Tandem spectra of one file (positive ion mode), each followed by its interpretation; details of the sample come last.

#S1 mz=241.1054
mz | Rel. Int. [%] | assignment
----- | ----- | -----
241.1053 | 55 | C10H18NaO5+ (precursor)
205.1222 | 8 | 
195.0988 | 7 | C9H16NaO3+ (loss of CH2O2)
187.1122 | 5 | 
177.1277 | 13 | 
159.1168 | 7 | 
137.0961 | 6 | C9H13O+ (loss of CH5NaO4)
121.0651 | 6 | C8H9O+ (loss of C2H9NaO4)
108.0527 | 6 | 
107.0492 | 100 | C7H7O+ (loss of C3H11NaO4)
-> Tentative composition C10H18NaO5+. This ion alone may not settle the call. (p = 0.74). Retention time: 153 s.

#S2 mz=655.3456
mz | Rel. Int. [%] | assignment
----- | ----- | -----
655.3445 | 100 | C31H48N6NaO8+ (precursor)
556.2751 | 55 | 
457.2054 | 47 | 
136.0757 | 38 | C8H10NO+
120.0806 | 31 | C8H10N+
116.0706 | 26 | C5H10NO2+
104.0528 | 27 | 
86.0965 | 77 | C5H12N+
72.0810 | 43 | C4H10N+
70.0655 | 74 | C4H8N+
-> Tentative composition C31H48N6NaO8+. (p = 0.68). Retention time: 156 s.

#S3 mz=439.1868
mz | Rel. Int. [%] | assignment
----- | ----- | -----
439.1868 | 81 | C24H27N2O6+ (precursor)
422.1600 | 60 | C24H24NO6+ (loss of NH3)
323.0912 | 91 | C19H15O5+ (loss of C5H12N2O)
298.1068 | 22 | C17H16NO4+ (loss of C7H11NO2)
292.2015 | 47 | 
256.0604 | 57 | C14H10NO4+ (loss of C10H17NO2)
204.1021 | 79 | C12H14NO2+
201.0545 | 97 | C12H9O3+
147.0441 | 72 | C9H7O2+
72.0811 | 100 | C4H10N+
-> Likely formula C24H26N2O6 ([M+H]+, ion C24H27N2O6+). (p = 0.83). Retention time: 150 s.

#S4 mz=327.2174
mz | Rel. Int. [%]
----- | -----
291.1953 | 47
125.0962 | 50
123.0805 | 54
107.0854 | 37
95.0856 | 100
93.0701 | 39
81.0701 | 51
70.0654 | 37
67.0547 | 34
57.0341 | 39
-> Losses from the precursor: 2 H2O to 291.1953. Small ions: 107.0854 C8H11+, 95.0856 C7H11+, 93.0701 C7H9+, 81.0701 C6H9+, 70.0654 C4H8N+, 67.0547 C5H7+, 57.0341 C3H5O+. Possible markers: 70.0654 (proline immonium). Retention time: 155 s.

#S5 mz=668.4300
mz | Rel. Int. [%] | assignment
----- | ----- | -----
326.2433 | 22 | C17H32N3O3+
244.1291 | 100 | 
213.1597 | 51 | C11H21N2O2+
185.1648 | 21 | C10H21N2O+
147.0766 | 25 | C5H11N2O3+
136.0756 | 32 | C8H10NO+
120.0806 | 19 | C8H10N+
86.0965 | 95 | C5H12N+
72.0812 | 24 | C4H10N+
70.0655 | 44 | C4H8N+
-> Tentative composition C32H58N7O8+. (p = 0.80). Retention time: 151 s.

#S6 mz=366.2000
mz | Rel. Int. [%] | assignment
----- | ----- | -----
253.1511 | 15 | 
201.1238 | 19 | C9H17N2O3+ (loss of C9H11NO2)
173.1287 | 99 | C8H17N2O2+ (loss of C10H11NO3)
166.0866 | 16 | C9H12NO2+
120.0810 | 31 | C8H10N+
116.0704 | 19 | C5H10NO2+
86.0966 | 100 | C5H12N+
84.0810 | 29 | C5H10N+
72.0811 | 29 | C4H10N+
70.0655 | 33 | C4H8N+
-> [M+H]+ of C18H27N3O5; a weak lead is Ser-Leu-Phe, CC(C)CC(NC(=O)C(N)CO)C(=O)NC(Cc1ccccc1)C(=O)O or something close to it. Class: Polypeptides. (p = 0.52). Retention time: 148 s.
Possible structures for C18H27N3O5 [M+H]+ (probability): Ser-Ile-Phe, CCC(C)C(NC(=O)C(N)CO)C(=O)NC(Cc1ccccc1)C(=O)O (23%); Ser-Leu-Phe, CC(C)CC(NC(=O)C(N)CO)C(=O)NC(Cc1ccccc1)C(=O)O (13%); not listed (64%)

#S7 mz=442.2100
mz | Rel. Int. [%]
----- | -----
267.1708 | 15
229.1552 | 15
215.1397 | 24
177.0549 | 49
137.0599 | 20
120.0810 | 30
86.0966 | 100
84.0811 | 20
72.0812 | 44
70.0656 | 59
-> Small ions: 120.0810 C8H10N+, 86.0966 C5H12N+, 84.0811 C5H10N+, 72.0812 C4H10N+, 70.0656 C4H8N+. Possible markers: 120.0810 (phenylalanine immonium), 86.0966 (leucine or isoleucine immonium), 84.0811 (lysine or pipecolate immonium). Retention time: 148 s.

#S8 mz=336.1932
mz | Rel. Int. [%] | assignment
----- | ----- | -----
171.1129 | 20 | C8H15N2O2+ (loss of C9H11NO2)
166.0863 | 43 | C9H12NO2+ (loss of C8H14N2O2)
143.1180 | 100 | C7H15N2O+ (loss of C10H11NO3)
137.0459 | 6 | 
120.0808 | 52 | C8H10N+
116.0707 | 7 | C5H10NO2+
86.0966 | 64 | C5H12N+
84.0810 | 11 | C5H10N+
72.0811 | 21 | C4H10N+
70.0654 | 9 | C4H8N+
-> [M+H]+ of C17H25N3O4; a weak lead is Gly-Leu-Phe, CC(C)CC(NC(=O)CN)C(=O)NC(Cc1ccccc1)C(=O)O or something close to it. (p = 0.51). Retention time: 154 s.
Possible structures for C17H25N3O4 [M+H]+ (probability): Gly-Leu-Phe, CC(C)CC(NC(=O)CN)C(=O)NC(Cc1ccccc1)C(=O)O (28%); Gly-Phe-Leu, CC(C)CC(NC(=O)C(Cc1ccccc1)NC(=O)CN)C(=O)O (5%); Gly-Phe-Ile, CCC(C)C(NC(=O)C(Cc1ccccc1)NC(=O)CN)C(=O)O (5%); Gly-Ile-Phe, CCC(C)C(NC(=O)CN)C(=O)NC(Cc1ccccc1)C(=O)O (5%); not listed (57%)

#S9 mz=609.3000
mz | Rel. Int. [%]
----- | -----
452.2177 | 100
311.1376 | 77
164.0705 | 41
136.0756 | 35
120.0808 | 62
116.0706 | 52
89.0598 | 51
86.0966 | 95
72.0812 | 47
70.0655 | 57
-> Small ions: 120.0808 C8H10N+, 116.0706 C5H10NO2+, 89.0598 C4H9O2+, 86.0966 C5H12N+, 72.0812 C4H10N+, 70.0655 C4H8N+. Possible markers: 120.0808 (phenylalanine immonium), 89.0598 (polyethylene glycol unit), 86.0966 (leucine or isoleucine immonium). Retention time: 154 s.

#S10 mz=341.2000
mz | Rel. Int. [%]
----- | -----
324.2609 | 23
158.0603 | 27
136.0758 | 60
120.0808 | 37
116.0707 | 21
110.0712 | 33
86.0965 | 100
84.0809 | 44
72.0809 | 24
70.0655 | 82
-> Small ions: 120.0808 C8H10N+, 116.0707 C5H10NO2+, 86.0965 C5H12N+, 84.0809 C5H10N+, 72.0809 C4H10N+, 70.0655 C4H8N+. Possible markers: 120.0808 (phenylalanine immonium), 86.0965 (leucine or isoleucine immonium), 84.0809 (lysine or pipecolate immonium). Ranked ion formulas (unconfirmed): C16H29N4O2S+ (score 0.16, explains 95%). Retention time: 150 s.

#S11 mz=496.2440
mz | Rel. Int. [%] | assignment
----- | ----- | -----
496.2434 | 100 | C27H34N3O6+ (precursor)
408.1440 | 38 | C23H22NO6+ (loss of C4H12N2)
263.1385 | 22 | C14H19N2O3+
225.0756 | 16 | C11H13O5+
136.0755 | 19 | C8H10NO+
120.0808 | 43 | C8H10N+
86.0965 | 52 | C5H12N+
84.0810 | 18 | C5H10N+
72.0811 | 30 | C4H10N+
70.0655 | 74 | C4H8N+
-> Likely formula C27H33N3O6 ([M+H]+, ion C27H34N3O6+). A better scan would help confirm this. (p = 0.88). Retention time: 149 s.
Possible structures for C27H33N3O6 [M+H]+ (probability): COc1ccc2cc1Oc1cc(cc(OC)c1O)C=CC(=O)NCCCCNCCCNC(=O)C=C2 (6%); COc1cc2ccc1Oc1cc(cc(OC)c1O)C=CC(=O)NCCCCNCCCNC(=O)C=C2 (in silico) (4%); COc1c2ccc(c1OC)Oc1cc(ccc1O)C=CC(=O)NCCCNCCCCNC(=O)C=C2 (3%); not listed (87%)

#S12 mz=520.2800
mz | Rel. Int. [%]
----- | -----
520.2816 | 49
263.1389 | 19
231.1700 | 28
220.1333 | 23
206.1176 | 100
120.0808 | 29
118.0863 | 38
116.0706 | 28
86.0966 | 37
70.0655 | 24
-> Small ions: 120.0808 C8H10N+, 118.0863 C5H12NO2+, 116.0706 C5H10NO2+, 86.0966 C5H12N+, 70.0655 C4H8N+. Possible markers: 120.0808 (phenylalanine immonium), 86.0966 (leucine or isoleucine immonium), 70.0655 (proline immonium). Retention time: 153 s.

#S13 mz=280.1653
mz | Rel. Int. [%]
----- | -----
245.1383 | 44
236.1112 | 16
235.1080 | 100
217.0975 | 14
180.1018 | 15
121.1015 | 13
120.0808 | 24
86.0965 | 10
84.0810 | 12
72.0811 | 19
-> Losses from the precursor: C2H7N to 235.1080. Small ions: 120.0808 C8H10N+, 86.0965 C5H12N+, 84.0810 C5H10N+, 72.0811 C4H10N+. Possible markers: 120.0808 (phenylalanine immonium). Retention time: 149 s.

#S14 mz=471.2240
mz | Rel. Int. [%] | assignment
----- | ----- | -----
471.2232 | 98 | C24H31N4O6+ (precursor)
297.1116 | 29 | C18H17O4+ (loss of C6H14N4O2)
255.1015 | 36 | C16H15O3+
229.1549 | 24 | C11H21N2O3+
157.1087 | 43 | C6H13N4O+
115.0866 | 24 | C5H11N2O+
98.0602 | 40 | C5H8NO+
86.0966 | 100 | C5H12N+
72.0811 | 36 | C4H10N+
70.0655 | 93 | C4H8N+
-> Tentative composition C24H31N4O6+. This ion alone may not settle the call. (p = 0.53). Retention time: 153 s.

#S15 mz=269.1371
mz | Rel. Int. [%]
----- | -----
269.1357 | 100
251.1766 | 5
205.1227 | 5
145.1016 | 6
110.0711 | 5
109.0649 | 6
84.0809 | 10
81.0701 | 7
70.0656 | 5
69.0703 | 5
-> Losses from the precursor: CH2O2 + H2O to 205.1227. Small ions: 145.1016 C11H13+, 84.0809 C5H10N+, 81.0701 C6H9+, 70.0656 C4H8N+, 69.0703 C5H9+. Possible markers: 84.0809 (lysine or pipecolate immonium), 70.0656 (proline immonium). Retention time: 152 s.

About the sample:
Species: Mus musculus
Acquired on: Q Exactive
Preparation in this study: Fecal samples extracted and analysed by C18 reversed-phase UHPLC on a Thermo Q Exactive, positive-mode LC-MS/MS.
Latitude and longitude as deposited: 42.06 N, 87.67 W
Medium: regular chow diet
Treatment: control (no sleep disruption)
Strain: C57BL/6N
Material: feces
Time: day 4 of sleep disruption
Method: C18 RP UHPLC, Q Exactive, positive mode
Data set: ONR MouseStudy
Repository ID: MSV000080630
